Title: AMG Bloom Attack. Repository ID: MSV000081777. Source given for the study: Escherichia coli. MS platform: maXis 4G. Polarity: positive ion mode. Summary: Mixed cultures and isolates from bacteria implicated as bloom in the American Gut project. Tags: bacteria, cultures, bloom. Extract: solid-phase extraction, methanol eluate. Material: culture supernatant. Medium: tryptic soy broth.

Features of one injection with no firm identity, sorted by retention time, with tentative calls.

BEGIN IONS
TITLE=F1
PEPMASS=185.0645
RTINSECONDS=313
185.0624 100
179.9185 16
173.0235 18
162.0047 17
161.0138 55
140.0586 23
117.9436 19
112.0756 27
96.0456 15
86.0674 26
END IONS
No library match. No formula scored well.

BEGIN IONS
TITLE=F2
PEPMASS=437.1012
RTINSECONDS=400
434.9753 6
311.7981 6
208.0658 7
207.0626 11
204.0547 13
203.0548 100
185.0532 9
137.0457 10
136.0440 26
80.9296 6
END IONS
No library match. Formula candidates: C19H21N2O8S+ (78% of fragment height).

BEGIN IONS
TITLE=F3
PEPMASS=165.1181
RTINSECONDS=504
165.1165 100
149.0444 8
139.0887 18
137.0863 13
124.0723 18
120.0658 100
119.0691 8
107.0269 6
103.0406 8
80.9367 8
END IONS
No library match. No formula scored well. Precursor loses C2H4 to 137.0863.

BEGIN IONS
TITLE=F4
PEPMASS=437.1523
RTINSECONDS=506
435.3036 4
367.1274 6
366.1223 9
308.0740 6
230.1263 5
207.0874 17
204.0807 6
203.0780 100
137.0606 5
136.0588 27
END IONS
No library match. Formula candidates: C15H25N4O11+ (86% of fragment height).

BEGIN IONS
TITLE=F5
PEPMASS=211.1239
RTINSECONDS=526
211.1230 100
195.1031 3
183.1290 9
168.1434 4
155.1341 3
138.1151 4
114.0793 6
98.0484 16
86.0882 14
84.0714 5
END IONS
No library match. No formula scored well. Precursor loses CO to 183.1290.

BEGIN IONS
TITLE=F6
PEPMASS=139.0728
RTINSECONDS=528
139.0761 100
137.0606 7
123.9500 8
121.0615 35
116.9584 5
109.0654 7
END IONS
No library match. Formula candidates: C6H12NaO2+ (36% of fragment height). Precursor loses H2O to 121.0615.

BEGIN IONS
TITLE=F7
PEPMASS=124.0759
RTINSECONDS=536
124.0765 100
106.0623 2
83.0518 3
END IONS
Ion formula probably C7H10NO+.

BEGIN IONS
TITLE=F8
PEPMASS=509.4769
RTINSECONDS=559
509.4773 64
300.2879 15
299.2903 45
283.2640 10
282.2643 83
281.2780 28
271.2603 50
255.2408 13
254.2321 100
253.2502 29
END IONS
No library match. Formula candidates: C30H61N4O2+ (62% of fragment height).

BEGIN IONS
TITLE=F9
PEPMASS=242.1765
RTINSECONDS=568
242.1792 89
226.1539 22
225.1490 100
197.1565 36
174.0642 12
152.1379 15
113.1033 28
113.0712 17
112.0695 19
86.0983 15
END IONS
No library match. No formula scored well. Precursor loses NH3 to 225.1490.

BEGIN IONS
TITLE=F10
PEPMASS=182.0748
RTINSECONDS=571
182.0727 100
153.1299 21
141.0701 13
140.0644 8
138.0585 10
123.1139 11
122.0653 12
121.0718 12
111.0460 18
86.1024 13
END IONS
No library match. No formula scored well. Precursor loses C2H2O to 140.0644. Low-mass fragments fit 141.0701 C11H9+.

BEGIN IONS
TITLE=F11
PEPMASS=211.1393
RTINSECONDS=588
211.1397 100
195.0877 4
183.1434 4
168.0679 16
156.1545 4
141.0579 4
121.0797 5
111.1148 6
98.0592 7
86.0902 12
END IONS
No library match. No formula scored well. Precursor loses CO to 183.1434.

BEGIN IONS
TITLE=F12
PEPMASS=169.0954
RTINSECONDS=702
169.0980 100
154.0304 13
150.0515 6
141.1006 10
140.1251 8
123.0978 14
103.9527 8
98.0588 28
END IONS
Ion formula C8H13N2O2+; adduct and structure open. A better scan would help confirm this.
